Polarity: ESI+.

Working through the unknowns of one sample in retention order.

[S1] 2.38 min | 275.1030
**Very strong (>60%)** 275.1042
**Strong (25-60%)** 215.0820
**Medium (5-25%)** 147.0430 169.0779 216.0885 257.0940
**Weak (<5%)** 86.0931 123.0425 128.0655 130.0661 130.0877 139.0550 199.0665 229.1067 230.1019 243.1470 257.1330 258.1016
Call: Tentative composition C14H15N2O4+. This scan alone may not settle the call.

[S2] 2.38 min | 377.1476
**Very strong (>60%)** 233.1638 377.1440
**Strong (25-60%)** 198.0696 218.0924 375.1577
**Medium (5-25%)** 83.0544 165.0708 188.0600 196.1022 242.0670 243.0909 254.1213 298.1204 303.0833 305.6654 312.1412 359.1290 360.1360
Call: Tentative composition C17H21N4O6+. This scan alone may not settle the call.

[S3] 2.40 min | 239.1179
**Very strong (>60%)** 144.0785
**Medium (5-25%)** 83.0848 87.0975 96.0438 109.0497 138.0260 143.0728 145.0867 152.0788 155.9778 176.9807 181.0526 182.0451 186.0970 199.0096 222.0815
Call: Tentative composition C15H15N2O+. Some main peaks are unassigned, so the spectrum may be mixed.

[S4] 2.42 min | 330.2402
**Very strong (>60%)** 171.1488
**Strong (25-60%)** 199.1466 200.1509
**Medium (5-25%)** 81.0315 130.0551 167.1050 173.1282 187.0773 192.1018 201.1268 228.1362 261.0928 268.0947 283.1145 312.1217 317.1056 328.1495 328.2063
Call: Composition C16H32N3O4+; not identified further. This scan alone may not settle the call.

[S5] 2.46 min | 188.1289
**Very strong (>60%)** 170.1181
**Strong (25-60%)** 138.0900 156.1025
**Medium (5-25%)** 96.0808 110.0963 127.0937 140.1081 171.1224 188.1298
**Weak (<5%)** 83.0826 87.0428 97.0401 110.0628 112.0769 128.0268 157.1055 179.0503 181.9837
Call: Ion C9H18NO3+, likely [M+H]+ of C9H17NO3; structure open. This scan alone may not settle the call. Estimated probability 0.76.
Peak formulas, by exact mass: 96.0808 = C6H10N+ (C3H8O3 lost); 110.0963 = C7H12N+ (C2H6O3 lost); 156.1025 = C8H14NO2+ (CH4O lost); 170.1181 = C9H16NO2+ (H2O lost); 188.1298 = precursor

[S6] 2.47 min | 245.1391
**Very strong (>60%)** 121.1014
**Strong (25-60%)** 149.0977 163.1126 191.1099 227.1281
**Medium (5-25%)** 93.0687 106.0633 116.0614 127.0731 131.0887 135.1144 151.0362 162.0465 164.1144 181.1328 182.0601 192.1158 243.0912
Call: Precursor loses H2O to 227.1281. Fragments with one fitting formula: 121.1014 C9H13+. No formula scored well. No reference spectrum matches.

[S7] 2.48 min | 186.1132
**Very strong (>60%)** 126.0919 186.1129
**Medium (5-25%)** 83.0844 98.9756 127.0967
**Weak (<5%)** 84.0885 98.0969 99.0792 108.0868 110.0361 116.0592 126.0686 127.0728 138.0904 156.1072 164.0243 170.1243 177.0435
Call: Ion C9H16NO3+, likely [M+H]+ of C9H15NO3; structure open. This scan alone may not settle the call. Estimated probability 0.88.
Peak formulas, by exact mass: 83.0844 = C6H11+; 98.0969 = C6H12N+ (C3H4O3 lost); 126.0919 = C7H12NO+ (C2H4O2 lost); 186.1129 = precursor

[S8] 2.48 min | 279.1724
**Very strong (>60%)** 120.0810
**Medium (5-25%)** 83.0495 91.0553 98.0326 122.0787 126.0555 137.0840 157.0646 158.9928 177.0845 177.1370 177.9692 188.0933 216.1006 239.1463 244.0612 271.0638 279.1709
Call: Ion C15H23N2O3+, likely [M+H]+ of C15H22N2O3; structure open. Class: Carboxylic acids and derivatives. This scan alone may not settle the call. Estimated probability 0.83.
Candidates for C15H22N2O3 [M+H]+, with the chance of each: H-Leu-Phe-OH, CC(C)CC(N)C(=O)NC(Cc1ccccc1)C(=O)O 12%; H-Ile-Phe, CCC(C)C(N)C(=O)NC(Cc1ccccc1)C(=O)O 5%; none of these 83%
Peak formulas, by exact mass: 83.0495 = C5H7O+; 120.0810 = C8H10N+; 126.0555 = C6H8NO2+; 188.0933 = C11H12N2O+•; 216.1006 = C13H14NO2+ (C2H9NO lost); 279.1709 = precursor
